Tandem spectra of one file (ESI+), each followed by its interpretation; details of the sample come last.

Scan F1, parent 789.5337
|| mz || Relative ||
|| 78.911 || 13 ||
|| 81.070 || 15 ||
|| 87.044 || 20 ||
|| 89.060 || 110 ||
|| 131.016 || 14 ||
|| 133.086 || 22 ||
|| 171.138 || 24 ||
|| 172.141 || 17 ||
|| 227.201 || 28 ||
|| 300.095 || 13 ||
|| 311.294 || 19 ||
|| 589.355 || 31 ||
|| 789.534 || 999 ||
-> By mass alone: 171.138 C10H19O2+, 89.060 C4H9O2+, 87.044 C4H7O2+, 81.070 C6H9+. Commonly read as 89.060 (polyethylene glycol unit), though other structures fit. Formula: undetermined. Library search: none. RT 8.8 min.

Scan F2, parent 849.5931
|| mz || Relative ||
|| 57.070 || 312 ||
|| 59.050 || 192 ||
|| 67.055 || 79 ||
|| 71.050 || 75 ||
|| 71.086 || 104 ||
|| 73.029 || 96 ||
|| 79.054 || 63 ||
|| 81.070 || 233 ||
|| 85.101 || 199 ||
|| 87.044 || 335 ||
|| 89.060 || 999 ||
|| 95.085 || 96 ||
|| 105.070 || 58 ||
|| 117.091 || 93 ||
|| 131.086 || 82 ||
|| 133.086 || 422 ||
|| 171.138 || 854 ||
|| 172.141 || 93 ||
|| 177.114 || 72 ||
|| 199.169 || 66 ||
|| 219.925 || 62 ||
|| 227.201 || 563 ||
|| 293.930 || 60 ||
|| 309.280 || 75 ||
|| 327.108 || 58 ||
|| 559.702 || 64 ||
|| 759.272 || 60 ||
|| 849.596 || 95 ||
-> By mass alone: 171.138 C10H19O2+, 131.086 C10H11+, 117.091 C6H13O2+, 105.070 C8H9+, 95.085 C7H11+, 89.060 C4H9O2+, 87.044 C4H7O2+, 85.101 C6H13+, 81.070 C6H9+, 79.054 C6H7+, 73.029 C3H5O2+, 71.086 C5H11+, 71.050 C4H7O+, 67.055 C5H7+, 59.050 C3H7O+, 57.070 C4H9+. Commonly read as 89.060 (polyethylene glycol unit), though other structures fit. Formula: undetermined. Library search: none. RT 8.8 min.

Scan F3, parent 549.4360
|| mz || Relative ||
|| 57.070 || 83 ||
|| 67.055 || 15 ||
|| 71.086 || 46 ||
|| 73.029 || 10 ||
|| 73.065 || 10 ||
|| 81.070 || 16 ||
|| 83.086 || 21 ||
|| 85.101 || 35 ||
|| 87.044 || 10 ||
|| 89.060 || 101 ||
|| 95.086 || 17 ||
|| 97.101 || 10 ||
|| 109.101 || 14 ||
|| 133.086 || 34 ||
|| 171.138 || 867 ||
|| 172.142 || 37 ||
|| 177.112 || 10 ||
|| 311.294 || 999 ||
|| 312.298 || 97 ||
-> Likely formula C30H60O8 ([M+H]+, ion C30H61O8+). Estimated probability 0.72. RT 8.9 min.
Peak formulas, by exact mass: 57.070: C4H9+; 71.086: C5H11+; 171.138: C10H19O2+; 311.294: C20H39O2+
Possible structures for C30H60O8 [M+H]+ (probability): CCCCCCCCCCOCCOCCOCCOCCOCCOCCOC(=O)C(CC)CCCC (0.45); CCCCCCCCCCCCCCCCCC(=O)OCCOCCOCCOCCOCCOCCO (0.08); something else (0.47)

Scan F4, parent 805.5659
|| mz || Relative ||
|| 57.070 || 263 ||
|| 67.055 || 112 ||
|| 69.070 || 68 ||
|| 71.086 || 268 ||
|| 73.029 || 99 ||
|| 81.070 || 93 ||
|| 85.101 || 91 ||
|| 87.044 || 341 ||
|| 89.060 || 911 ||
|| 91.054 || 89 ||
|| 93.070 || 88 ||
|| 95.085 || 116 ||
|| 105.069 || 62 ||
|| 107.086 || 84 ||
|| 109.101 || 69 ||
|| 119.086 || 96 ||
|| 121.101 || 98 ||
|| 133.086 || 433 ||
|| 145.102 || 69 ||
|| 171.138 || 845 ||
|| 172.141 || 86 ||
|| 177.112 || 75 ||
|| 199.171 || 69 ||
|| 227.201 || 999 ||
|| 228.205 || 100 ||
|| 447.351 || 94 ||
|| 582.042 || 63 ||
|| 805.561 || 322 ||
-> By mass alone: 171.138 C10H19O2+, 145.102 C11H13+, 121.101 C9H13+, 119.086 C9H11+, 109.101 C8H13+, 107.086 C8H11+, 105.069 C8H9+, 95.085 C7H11+, 93.070 C7H9+, 91.054 C7H7+, 89.060 C4H9O2+, 87.044 C4H7O2+, 85.101 C6H13+, 81.070 C6H9+, 73.029 C3H5O2+, 71.086 C5H11+, 69.070 C5H9+, 67.055 C5H7+, 57.070 C4H9+. Commonly read as 89.060 (polyethylene glycol unit), though other structures fit. Formula: undetermined. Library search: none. RT 8.9 min.

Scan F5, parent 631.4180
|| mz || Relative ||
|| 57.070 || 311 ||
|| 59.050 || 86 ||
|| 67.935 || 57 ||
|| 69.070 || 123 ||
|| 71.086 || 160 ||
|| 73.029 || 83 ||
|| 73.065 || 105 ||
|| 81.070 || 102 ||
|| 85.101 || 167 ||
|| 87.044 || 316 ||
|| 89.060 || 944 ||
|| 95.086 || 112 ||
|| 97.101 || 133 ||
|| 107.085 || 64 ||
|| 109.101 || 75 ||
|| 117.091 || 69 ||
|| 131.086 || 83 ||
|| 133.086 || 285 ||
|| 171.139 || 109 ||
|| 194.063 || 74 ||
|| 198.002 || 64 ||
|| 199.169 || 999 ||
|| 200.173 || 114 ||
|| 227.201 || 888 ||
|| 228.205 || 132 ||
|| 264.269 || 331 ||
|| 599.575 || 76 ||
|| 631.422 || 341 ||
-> Likely formula C32H64O9 ([M+K]+, ion C32H64KO9+). Another ion of the same compound would help confirm this. Estimated probability 0.73. RT 8.9 min.
Peak formulas, by exact mass: 57.070: C4H9+; 59.050: C3H7O+; 69.070: C5H9+; 71.086: C5H11+; 73.029: C3H5O2+; 73.065: C4H9O+; 81.070: C6H9+; 85.101: C6H13+; 87.044: C4H7O2+; 95.086: C7H11+; 97.101: C7H13+; 107.085: C8H11+; 109.101: C8H13+; 117.091: C6H13O2+; 131.086: C10H11+; 171.139: C10H19O2+; 199.169: C12H23O2+; 227.201: C14H27O2+; 631.422: C32H64KO9+ (precursor)

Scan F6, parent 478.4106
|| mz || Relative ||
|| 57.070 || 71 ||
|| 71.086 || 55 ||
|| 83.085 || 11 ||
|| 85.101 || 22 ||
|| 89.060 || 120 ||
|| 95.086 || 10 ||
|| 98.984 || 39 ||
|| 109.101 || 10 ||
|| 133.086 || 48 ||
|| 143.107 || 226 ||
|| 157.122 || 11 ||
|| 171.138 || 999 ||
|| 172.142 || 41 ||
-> Likely formula C26H52O6 ([M+NH4]+, ion C26H56NO6+). Class: Fatty Acyls. Estimated probability 1.00. RT 9.0 min.
Peak formulas, by exact mass: 57.070: C4H9+; 71.086: C5H11+; 143.107: C8H15O2+; 171.138: C10H19O2+
Possible structures for C26H52O6 [M+NH4]+ (probability): 2-[2-[2-(2-decoxyethoxy)ethoxy]ethoxy]ethyl octanoate, CCCCCCCCCCOCCOCCOCCOCCOC(=O)CCCCCCC (0.30); CCCCCCCCCCOCCOCCOCCOCCOC(=O)C(CC)CCCC (0.13); something else (0.57)

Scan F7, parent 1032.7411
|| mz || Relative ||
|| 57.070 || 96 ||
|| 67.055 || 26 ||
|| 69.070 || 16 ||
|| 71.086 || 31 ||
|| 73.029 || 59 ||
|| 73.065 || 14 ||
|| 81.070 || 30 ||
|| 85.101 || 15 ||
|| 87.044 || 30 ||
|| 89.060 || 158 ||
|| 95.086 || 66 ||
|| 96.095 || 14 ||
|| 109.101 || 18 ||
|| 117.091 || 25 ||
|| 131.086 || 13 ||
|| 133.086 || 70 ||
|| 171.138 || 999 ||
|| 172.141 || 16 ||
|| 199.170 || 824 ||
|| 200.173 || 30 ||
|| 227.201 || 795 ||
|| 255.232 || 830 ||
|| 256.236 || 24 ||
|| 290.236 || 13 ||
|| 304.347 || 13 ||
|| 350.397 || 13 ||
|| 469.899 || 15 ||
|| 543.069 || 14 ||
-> By mass alone: 171.138 C10H19O2+, 95.086 C7H11+, 89.060 C4H9O2+, 73.029 C3H5O2+, 57.070 C4H9+. Commonly read as 89.060 (polyethylene glycol unit), though other structures fit. Formula: undetermined. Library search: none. RT 9.1 min.

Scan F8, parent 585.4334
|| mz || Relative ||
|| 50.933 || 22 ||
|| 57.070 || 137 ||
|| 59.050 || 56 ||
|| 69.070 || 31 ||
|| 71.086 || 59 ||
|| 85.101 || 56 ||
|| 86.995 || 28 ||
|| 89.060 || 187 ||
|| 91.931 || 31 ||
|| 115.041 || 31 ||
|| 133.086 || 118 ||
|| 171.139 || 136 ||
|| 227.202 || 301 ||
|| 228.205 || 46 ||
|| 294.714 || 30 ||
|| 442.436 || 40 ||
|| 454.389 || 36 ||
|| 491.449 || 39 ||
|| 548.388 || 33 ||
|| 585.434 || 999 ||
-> By mass alone: 171.139 C10H19O2+, 89.060 C4H9O2+, 85.101 C6H13+, 71.086 C5H11+, 69.070 C5H9+, 59.050 C3H7O+, 57.070 C4H9+. Commonly read as 89.060 (polyethylene glycol unit), though other structures fit. Formula: undetermined. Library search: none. RT 9.1 min.

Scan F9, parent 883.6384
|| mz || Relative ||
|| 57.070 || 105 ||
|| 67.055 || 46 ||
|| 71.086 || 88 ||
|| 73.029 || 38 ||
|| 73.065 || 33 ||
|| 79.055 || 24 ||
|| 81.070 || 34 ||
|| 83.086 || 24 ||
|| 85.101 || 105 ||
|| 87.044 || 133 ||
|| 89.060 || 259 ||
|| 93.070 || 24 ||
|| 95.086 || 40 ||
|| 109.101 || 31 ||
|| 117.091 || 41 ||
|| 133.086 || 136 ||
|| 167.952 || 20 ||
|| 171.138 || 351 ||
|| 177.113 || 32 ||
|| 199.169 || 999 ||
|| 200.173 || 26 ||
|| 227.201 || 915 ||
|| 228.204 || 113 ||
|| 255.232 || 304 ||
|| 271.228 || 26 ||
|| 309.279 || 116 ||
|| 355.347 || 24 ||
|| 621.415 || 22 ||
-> By mass alone: 171.138 C10H19O2+, 89.060 C4H9O2+, 87.044 C4H7O2+, 85.101 C6H13+, 71.086 C5H11+, 57.070 C4H9+. Commonly read as 89.060 (polyethylene glycol unit), though other structures fit. Formula: undetermined. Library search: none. RT 9.2 min.

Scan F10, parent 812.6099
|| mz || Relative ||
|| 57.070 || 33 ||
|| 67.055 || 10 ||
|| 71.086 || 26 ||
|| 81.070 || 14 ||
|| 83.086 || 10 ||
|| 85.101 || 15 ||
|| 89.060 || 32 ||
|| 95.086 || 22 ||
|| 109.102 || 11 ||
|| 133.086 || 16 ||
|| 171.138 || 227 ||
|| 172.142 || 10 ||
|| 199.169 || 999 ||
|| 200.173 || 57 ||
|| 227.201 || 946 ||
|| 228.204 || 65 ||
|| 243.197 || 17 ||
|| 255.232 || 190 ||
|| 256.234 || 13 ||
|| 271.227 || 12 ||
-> [M+NH4]+ of C42H82O13; probably CCCCCCCCCCCC(=O)OCCOCCOCCOCCOCCOCCOCCOCCOCCOCCOC(=O)CCCCCCCCC or a near isomer. Class: Glycerolipids. Estimated probability 0.76. RT 9.2 min.
Peak formulas, by exact mass: 171.138: C10H19O2+; 199.169: C12H23O2+; 227.201: C14H27O2+; 255.232: C16H31O2+
Possible structures for C42H82O13 [M+NH4]+ (probability): CCCCCCCCCCCC(=O)OCCOCCOCCOCCOCCOCCOCCOCCOCCOCCOC(=O)CCCCCCCCC (0.76); something else (0.24)

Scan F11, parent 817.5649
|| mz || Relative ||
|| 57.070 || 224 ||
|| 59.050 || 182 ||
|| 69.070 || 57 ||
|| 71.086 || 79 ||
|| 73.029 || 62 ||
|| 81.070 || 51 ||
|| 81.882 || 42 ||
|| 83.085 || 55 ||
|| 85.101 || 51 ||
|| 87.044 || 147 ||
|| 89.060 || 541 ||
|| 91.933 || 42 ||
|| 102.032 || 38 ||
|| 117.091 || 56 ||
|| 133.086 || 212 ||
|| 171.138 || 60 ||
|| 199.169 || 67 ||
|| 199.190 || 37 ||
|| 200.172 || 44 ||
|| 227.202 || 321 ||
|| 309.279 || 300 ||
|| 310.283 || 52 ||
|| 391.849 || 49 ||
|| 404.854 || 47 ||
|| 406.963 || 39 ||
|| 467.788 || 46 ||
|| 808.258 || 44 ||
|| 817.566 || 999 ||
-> [M+Na]+ of C42H82O13; probably CCCCCCCCCCCC(=O)OCCOCCOCCOCCOCCOCCOCCOCCOCCOCCOC(=O)CCCCCCCCC or a near isomer. Class: Glycerolipids. Another ion of the same compound would help confirm this. Estimated probability 0.71. RT 9.2 min.
Peak formulas, by exact mass: 57.070: C4H9+; 59.050: C3H7O+; 69.070: C5H9+; 71.086: C5H11+; 73.029: C3H5O2+; 81.070: C6H9+; 83.085: C6H11+; 85.101: C6H13+; 87.044: C4H7O2+; 89.060: C4H9O2+; 117.091: C6H13O2+; 171.138: C10H19O2+; 199.169: C12H23O2+; 309.279: C20H37O2+; 817.566: C42H82NaO13+ (precursor)

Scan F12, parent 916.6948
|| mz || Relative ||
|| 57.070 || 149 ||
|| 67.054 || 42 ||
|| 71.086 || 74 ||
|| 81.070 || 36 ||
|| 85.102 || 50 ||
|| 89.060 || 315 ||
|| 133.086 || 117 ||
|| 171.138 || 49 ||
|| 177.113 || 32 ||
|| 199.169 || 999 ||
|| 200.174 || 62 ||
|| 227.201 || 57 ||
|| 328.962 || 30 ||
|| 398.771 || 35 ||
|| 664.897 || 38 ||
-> By mass alone: 89.060 C4H9O2+, 71.086 C5H11+, 57.070 C4H9+. Commonly read as 89.060 (polyethylene glycol unit), though other structures fit. Formula: undetermined. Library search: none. RT 9.2 min.

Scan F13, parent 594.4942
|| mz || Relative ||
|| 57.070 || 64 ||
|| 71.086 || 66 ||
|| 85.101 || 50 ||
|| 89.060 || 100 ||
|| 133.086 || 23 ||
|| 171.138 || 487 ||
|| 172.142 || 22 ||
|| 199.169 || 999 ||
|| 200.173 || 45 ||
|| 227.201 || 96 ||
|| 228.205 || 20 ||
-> Tentative formulas, best first: C32H68NO8+, score 0.83. The first would be C32H64O8 as [M+NH4]+. Under C32H68NO8+: fragments: 227.201 C14H27O2+, 199.169 C12H23O2+, 171.138 C10H19O2+, 85.101 C6H13+, 71.086 C5H11+, 57.070 C4H9+. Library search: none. RT 9.3 min.

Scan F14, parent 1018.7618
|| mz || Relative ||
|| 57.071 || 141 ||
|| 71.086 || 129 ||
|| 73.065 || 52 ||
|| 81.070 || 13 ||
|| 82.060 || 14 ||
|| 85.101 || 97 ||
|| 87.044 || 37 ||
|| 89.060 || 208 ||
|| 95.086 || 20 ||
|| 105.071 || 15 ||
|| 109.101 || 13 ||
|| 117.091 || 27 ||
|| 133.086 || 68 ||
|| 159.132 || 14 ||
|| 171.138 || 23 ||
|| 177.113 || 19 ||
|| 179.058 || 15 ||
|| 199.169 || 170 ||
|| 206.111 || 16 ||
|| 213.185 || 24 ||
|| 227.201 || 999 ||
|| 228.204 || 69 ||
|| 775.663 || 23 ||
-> By mass alone: 89.060 C4H9O2+, 85.101 C6H13+, 73.065 C4H9O+, 71.086 C5H11+, 57.071 C4H9+. Commonly read as 89.060 (polyethylene glycol unit), though other structures fit. Formula: undetermined. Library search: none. RT 9.4 min.

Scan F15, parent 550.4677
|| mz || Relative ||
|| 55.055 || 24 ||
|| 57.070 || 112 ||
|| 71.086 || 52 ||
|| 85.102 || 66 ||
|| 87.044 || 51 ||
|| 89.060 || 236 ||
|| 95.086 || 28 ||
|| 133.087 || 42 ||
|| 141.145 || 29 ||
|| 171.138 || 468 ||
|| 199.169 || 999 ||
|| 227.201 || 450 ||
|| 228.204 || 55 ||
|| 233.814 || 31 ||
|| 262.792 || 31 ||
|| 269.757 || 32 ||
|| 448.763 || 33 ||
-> Tentative composition C30H64NO7+. Another ion of the same compound would help confirm this. Estimated probability 0.63. RT 9.4 min.
Peak formulas, by exact mass: 57.070: C4H9+; 71.086: C5H11+; 85.102: C6H13+; 87.044: C4H7O2+; 171.138: C10H19O2+; 199.169: C12H23O2+; 227.201: C14H27O2+

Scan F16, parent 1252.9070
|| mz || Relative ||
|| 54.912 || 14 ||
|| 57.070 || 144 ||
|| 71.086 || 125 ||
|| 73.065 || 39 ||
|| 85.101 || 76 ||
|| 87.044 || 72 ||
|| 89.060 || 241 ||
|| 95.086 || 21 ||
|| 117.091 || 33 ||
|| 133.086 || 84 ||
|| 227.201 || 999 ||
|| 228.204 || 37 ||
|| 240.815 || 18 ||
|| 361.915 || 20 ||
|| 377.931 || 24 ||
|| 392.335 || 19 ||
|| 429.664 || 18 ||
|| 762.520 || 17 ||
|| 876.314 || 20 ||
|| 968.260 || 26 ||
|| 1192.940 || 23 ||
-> By mass alone: 89.060 C4H9O2+, 87.044 C4H7O2+, 85.101 C6H13+, 71.086 C5H11+, 57.070 C4H9+. Commonly read as 89.060 (polyethylene glycol unit), though other structures fit. Formula: undetermined. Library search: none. RT 9.4 min.

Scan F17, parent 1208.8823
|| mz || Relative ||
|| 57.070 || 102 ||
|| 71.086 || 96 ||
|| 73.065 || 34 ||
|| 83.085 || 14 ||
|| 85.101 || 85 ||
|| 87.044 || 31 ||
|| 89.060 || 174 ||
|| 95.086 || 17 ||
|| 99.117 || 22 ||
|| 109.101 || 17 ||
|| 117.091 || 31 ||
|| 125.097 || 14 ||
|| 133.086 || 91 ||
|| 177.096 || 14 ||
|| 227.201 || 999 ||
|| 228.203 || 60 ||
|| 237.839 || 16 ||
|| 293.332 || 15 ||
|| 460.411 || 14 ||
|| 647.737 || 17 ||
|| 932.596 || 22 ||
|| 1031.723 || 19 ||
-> By mass alone: 89.060 C4H9O2+, 85.101 C6H13+, 71.086 C5H11+, 57.070 C4H9+. Commonly read as 89.060 (polyethylene glycol unit), though other structures fit. Formula: undetermined. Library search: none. RT 9.4 min.

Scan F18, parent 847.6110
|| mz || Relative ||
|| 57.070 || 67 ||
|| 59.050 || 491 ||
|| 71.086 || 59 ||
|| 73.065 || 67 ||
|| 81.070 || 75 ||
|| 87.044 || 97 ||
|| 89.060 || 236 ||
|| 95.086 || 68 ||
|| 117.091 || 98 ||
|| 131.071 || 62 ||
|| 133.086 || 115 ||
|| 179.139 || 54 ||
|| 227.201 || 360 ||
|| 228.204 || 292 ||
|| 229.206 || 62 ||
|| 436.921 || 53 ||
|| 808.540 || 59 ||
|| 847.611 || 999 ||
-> Likely formula C44H88O13 ([M+Na]+, ion C44H88NaO13+). Another ion of the same compound would help confirm this. Estimated probability 0.77. RT 9.5 min.
Peak formulas, by exact mass: 57.070: C4H9+; 59.050: C3H7O+; 71.086: C5H11+; 73.065: C4H9O+; 81.070: C6H9+; 87.044: C4H7O2+; 95.086: C7H11+; 117.091: C6H13O2+; 131.071: C6H11O3+; 227.201: C14H27O2+; 847.611: C44H88NaO13+ (precursor)

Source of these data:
Sample origin: Homo sapiens
Acquired on: Q Exactive
Run details: swab type: S1; material: feces; method: C18 RP-UHPLC Q Exactive positive; extract: 50% methanol
Title: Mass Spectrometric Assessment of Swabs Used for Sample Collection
